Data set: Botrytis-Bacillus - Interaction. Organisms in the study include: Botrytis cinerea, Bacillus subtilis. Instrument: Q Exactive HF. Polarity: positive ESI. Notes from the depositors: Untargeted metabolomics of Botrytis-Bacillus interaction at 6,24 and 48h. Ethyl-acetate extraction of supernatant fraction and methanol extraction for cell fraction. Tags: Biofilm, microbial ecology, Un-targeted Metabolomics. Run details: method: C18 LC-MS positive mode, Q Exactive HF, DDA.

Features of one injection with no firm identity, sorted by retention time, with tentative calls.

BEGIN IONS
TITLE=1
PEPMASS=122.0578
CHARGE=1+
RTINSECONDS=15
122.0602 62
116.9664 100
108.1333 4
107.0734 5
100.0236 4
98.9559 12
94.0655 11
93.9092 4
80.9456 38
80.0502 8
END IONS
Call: Reads as inorganic or metal-containing ion. Confidence 0.80.

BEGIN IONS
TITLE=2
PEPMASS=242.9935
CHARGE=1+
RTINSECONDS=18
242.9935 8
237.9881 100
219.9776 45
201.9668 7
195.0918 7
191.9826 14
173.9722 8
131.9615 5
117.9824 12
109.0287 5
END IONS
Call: Reads as inorganic or metal-containing ion. Confidence 0.80.

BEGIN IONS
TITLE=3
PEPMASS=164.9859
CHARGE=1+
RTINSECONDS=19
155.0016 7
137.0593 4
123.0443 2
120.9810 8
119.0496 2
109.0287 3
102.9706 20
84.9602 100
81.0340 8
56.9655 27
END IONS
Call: Reads as calcium adduct ion (CaC6H5O3+). Confidence 0.83.

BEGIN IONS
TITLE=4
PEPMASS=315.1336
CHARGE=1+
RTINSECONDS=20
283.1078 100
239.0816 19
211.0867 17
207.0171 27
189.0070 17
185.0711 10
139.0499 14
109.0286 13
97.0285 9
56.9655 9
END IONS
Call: Reads as metal adduct ion. Confidence 0.55.

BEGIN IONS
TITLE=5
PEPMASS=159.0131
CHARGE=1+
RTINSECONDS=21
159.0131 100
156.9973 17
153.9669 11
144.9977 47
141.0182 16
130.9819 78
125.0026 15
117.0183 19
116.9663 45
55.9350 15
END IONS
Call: Reads as inorganic or metal-containing ion. Confidence 0.80.

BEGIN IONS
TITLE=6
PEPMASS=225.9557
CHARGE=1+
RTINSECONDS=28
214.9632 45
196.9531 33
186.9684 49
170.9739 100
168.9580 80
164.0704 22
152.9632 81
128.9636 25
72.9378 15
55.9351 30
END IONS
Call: Reads as inorganic or metal-containing ion. Confidence 0.80.

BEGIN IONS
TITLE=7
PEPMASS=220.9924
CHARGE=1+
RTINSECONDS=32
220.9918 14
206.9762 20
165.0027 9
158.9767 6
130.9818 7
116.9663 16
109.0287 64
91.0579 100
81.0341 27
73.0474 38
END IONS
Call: Not annotated.

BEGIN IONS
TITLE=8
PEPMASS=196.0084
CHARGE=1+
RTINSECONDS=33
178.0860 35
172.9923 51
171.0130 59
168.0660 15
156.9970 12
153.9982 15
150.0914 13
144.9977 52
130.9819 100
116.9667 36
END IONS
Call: Precursor loses C2H2O to 153.9982.

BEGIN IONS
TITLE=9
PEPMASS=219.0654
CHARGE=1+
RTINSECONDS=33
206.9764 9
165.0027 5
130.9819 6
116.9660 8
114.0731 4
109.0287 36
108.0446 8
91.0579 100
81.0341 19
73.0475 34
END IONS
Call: Ion formula probably C12H11O4+. Another ion of the same compound would help confirm this. Much of the strong signal is not assigned to this ion.

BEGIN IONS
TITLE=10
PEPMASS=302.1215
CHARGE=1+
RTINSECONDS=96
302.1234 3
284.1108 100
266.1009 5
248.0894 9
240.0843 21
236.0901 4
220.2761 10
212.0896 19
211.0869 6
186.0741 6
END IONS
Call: Composition C16H17N2O4+; not identified further. The selected precursor is its M+1 isotope peak.

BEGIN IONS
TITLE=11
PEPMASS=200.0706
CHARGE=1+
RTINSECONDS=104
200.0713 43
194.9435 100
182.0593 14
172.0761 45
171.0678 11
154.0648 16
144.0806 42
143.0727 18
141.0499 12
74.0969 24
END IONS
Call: Composition C12H10NO2+; not identified further.

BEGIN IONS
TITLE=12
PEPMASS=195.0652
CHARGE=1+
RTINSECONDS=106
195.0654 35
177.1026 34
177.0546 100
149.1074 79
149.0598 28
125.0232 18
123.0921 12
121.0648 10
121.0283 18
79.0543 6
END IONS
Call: Likely formula C10H10O4 ([M+H]+, ion C10H11O4+). Confidence 0.88.
Peak formulas, by exact mass: 195.0654 = precursor; 177.0546 = C10H9O3+ (H2O lost); 149.0598 = C9H9O2+ (CH2O2 lost); 125.0232 = C6H5O3+ (C4H6O lost); 121.0648 = C8H9O+ (C2H2O3 lost); 121.0283 = C7H5O2+ (C3H6O2 lost); 79.0543 = C6H7+

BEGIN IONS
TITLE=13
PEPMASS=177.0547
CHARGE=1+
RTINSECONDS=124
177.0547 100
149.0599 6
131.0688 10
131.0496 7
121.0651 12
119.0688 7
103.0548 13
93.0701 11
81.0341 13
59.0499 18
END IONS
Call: Composition C10H9O3+; not identified further. Confidence 0.99.
Peak formulas, by exact mass: 177.0547 = precursor; 149.0599 = C9H9O2+ (CO lost); 131.0496 = C9H7O+ (CH2O2 lost); 121.0651 = C8H9O+ (C2O2 lost); 103.0548 = C8H7+ (C2H2O3 lost); 93.0701 = C7H9+ (C3O3 lost); 81.0341 = C5H5O+ (C5H4O2 lost)

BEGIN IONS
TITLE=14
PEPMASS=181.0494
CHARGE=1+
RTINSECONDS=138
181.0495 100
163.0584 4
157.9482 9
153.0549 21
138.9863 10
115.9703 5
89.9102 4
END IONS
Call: Likely formula C9H8O4 ([M+H]+, ion C9H9O4+).

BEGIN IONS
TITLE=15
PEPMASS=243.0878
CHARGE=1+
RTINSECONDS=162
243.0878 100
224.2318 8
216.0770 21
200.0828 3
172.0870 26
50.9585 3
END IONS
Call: [M+H]+ of C12H10N4O2; best candidate, uncertain: lumichrome, Cc1cc2nc3[nH]c(=O)[nH]c(=O)c3nc2cc1C. Likely class: Pteridines and derivatives. Confidence 0.63.
Chance of each structure for C12H10N4O2 [M+H]+: 63% lumichrome, Cc1cc2nc3[nH]c(=O)[nH]c(=O)c3nc2cc1C; 6% 7,9-dimethyl-1H-benzo[g]pteridine-2,4-dione, Cc1cc(C)c2nc3[nH]c(=O)[nH]c(=O)c3nc2c1; 3% Cc1nc2cc3c(=O)[nH][nH]c(=O)c3cc2nc1C; 3% 6,7-dimethyl-1H-benzo[g]pteridine-2,4-dione, Cc1ccc2nc3[nH]c(=O)[nH]c(=O)c3nc2c1C; 25% not listed
Peak formulas, by exact mass: 243.0878 = precursor; 216.0770 = C11H10N3O2+ (HCN lost); 200.0828 = C11H10N3O+ (HNCO lost); 172.0870 = C10H10N3+ (C2HNO2 lost)

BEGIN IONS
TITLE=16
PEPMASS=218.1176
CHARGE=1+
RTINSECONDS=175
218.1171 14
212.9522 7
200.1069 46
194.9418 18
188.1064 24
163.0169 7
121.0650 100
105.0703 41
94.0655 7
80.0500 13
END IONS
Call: Likely formula C13H15NO2 ([M+H]+, ion C13H16NO2+). Confidence 0.87.
Chance of each structure for C13H15NO2 [M+H]+: 14% OCc1cccn1CCc1ccc(O)cc1 (in silico); 5% [4-[[3-(hydroxymethyl)pyrrol-1-yl]methyl]phenyl]methanol, OCc1ccc(Cn2ccc(CO)c2)cc1; 81% not listed
Peak formulas, by exact mass: 218.1171 = precursor; 200.1069 = C13H14NO+ (H2O lost); 188.1064 = C12H14NO+ (CH2O lost); 121.0650 = C8H9O+ (C5H7NO lost); 105.0703 = C8H9+; 94.0655 = C6H8N+; 80.0500 = C5H6N+

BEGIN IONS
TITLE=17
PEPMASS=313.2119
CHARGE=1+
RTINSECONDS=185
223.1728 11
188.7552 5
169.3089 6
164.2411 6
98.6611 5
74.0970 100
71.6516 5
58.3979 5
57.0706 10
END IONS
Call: Ion formula probably C16H29N2O4+. Confidence 0.78.
Peak formulas, by exact mass: 74.0970 = C4H12N+; 57.0706 = C4H9+

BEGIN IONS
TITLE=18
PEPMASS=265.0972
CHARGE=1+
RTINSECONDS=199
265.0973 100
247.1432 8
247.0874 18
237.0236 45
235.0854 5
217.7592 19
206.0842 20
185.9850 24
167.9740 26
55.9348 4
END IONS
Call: Ion formula probably C16H13N2O2+.

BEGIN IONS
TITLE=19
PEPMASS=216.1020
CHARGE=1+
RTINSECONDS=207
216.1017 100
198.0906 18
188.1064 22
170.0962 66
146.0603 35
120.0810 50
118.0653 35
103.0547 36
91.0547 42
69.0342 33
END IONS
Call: Likely formula C13H13NO2 ([M+H]+, ion C13H14NO2+). Confidence 0.75.
Peak formulas, by exact mass: 216.1017 = precursor; 188.1064 = C12H14NO+ (CO lost); 170.0962 = C12H12N+ (CH2O2 lost); 146.0603 = C9H8NO+ (C4H6O lost); 120.0810 = C8H10N+ (C5H4O2 lost); 118.0653 = C8H8N+ (C5H6O2 lost); 103.0547 = C8H7+; 91.0547 = C7H7+; 69.0342 = C4H5O+

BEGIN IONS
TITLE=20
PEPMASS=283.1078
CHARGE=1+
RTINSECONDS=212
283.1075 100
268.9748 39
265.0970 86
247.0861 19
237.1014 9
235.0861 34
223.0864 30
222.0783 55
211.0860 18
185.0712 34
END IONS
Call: Likely formula C16H14N2O3 ([M+H]+, ion C16H15N2O3+). Confidence 0.87.
Chance of each structure: 13% O=C(CO)CCC(=O)c1nccc2c1[nH]c1ccccc12 as [M+H]+ (in silico); 7% 3,4,5-trihydroxy-1-(9H-pyrido[3,4-b]indol-1-yl)pentan-1-one, O=C(CC(O)C(O)CO)c1nccc2c1[nH]c1ccccc12 as [M+H-H2O]+; 3% OCC(O)C1C=C(O)c2nccc3c4ccccc4n1c23 as [M+H]+ (in silico); 77% not listed
Peak formulas, by exact mass: 283.1075 = precursor; 265.0970 = C16H13N2O2+ (H2O lost); 247.0861 = C16H11N2O+ (2 H2O lost); 235.0861 = C15H11N2O+ (CH4O2 lost); 223.0864 = C14H11N2O+ (C2H4O2 lost); 222.0783 = C14H10N2O+•; 185.0712 = C11H9N2O+ (C5H6O2 lost)

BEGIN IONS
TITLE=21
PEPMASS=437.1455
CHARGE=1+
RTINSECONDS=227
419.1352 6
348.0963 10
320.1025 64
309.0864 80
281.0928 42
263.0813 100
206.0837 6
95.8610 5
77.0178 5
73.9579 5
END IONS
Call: Likely formula C22H20N4O6 ([M+H]+, ion C22H21N4O6+).

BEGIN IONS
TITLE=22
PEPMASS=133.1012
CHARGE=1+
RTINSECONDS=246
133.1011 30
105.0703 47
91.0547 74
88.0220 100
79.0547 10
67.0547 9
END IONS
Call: Composition C10H13+; not identified further. Confidence 1.00.
Peak formulas, by exact mass: 133.1011 = precursor; 105.0703 = C8H9+ (C2H4 lost); 91.0547 = C7H7+ (C3H6 lost); 79.0547 = C6H7+ (C4H6 lost); 67.0547 = C5H7+ (C5H6 lost)

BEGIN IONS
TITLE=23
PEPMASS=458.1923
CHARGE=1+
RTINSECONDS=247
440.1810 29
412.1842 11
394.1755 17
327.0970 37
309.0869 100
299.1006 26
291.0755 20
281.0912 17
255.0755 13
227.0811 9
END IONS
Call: Likely formula C23H27N3O7 ([M+H]+, ion C23H28N3O7+).

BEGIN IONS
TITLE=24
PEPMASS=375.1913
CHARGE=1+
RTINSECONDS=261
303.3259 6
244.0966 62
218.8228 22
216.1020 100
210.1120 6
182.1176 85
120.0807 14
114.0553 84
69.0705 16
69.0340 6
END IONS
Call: Likely formula C20H26N2O5 ([M+H]+, ion C20H27N2O5+). Likely class: Carboxylic acids and derivatives. Confidence 0.82.
Peak formulas, by exact mass: 244.0966 = C14H14NO3+; 216.1020 = C13H14NO2+; 210.1120 = C11H16NO3+; 182.1176 = C10H16NO2+; 120.0807 = C8H10N+; 114.0553 = C5H8NO2+; 69.0705 = C5H9+; 69.0340 = C4H5O+

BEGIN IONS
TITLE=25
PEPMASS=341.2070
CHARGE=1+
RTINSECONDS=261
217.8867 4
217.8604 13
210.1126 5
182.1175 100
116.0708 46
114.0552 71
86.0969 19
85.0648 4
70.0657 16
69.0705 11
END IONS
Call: Likely formula C17H28N2O5 ([M+H]+, ion C17H29N2O5+). Likely class: Carboxylic acids and derivatives. Confidence 0.90.
Peak formulas, by exact mass: 210.1126 = C11H16NO3+; 182.1175 = C10H16NO2+; 116.0708 = C5H10NO2+; 114.0552 = C5H8NO2+; 86.0969 = C5H12N+; 85.0648 = C5H9O+; 70.0657 = C4H8N+; 69.0705 = C5H9+

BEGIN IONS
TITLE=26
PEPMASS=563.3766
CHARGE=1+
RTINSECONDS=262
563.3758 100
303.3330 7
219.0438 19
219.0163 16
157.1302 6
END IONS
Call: Ion formula probably C27H56NaO10+. Another ion of the same compound would help confirm this.

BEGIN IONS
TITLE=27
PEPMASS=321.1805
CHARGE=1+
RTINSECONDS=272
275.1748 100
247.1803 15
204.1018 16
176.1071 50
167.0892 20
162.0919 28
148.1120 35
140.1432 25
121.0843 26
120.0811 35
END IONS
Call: Ion formula probably C17H25N2O4+. Confidence 0.68.
Peak formulas, by exact mass: 247.1803 = C15H23N2O+ (C2H2O3 lost); 204.1018 = C12H14NO2+; 176.1071 = C11H14NO+; 162.0919 = C10H12NO+; 148.1120 = C10H14N+; 140.1432 = C9H18N+; 120.0811 = C8H10N+

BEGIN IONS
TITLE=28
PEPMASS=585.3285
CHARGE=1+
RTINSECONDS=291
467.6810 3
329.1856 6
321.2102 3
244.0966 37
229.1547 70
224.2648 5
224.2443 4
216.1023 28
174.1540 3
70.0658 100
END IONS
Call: Small ions: 70.0658 C4H8N+. Ranked ion formulas (unconfirmed): C31H45N4O7+ (81% of fragment height).

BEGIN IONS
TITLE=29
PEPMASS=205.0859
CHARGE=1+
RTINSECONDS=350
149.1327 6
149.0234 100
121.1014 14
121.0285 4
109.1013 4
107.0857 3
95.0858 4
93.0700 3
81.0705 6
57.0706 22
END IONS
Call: [M+H-H2O]+ of C12H14O4; best candidate, uncertain: Monobutyl phthalate, CCCCOC(=O)c1ccccc1C(=O)O. Likely class: Benzene and substituted derivatives. Confidence 0.56.
Chance of each structure for C12H14O4 [M+H-H2O]+: 56% Monobutyl phthalate, CCCCOC(=O)c1ccccc1C(=O)O; 44% not listed
Peak formulas, by exact mass: 149.0234 = C8H5O3+ (C4H8 lost); 121.1014 = C9H13+ (C3O3 lost); 81.0705 = C6H9+; 57.0706 = C4H9+

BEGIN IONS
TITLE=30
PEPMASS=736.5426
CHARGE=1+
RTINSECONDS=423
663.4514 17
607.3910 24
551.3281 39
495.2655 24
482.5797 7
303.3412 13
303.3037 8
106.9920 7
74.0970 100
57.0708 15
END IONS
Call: Ion formula probably C51H71NNaO+. A better scan would help confirm this. Confidence 0.70.
Peak formulas, by exact mass: 607.3910 = C43H52NaO+; 551.3281 = C39H44NaO+; 495.2655 = C35H36NaO+; 74.0970 = C4H12N+; 57.0708 = C4H9+

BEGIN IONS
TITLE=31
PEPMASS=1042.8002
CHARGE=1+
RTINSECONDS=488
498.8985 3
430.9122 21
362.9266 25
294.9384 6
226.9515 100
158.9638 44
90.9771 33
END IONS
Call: Reads as salt cluster ion (C15H11O26F6Na14+). Confidence 0.90.
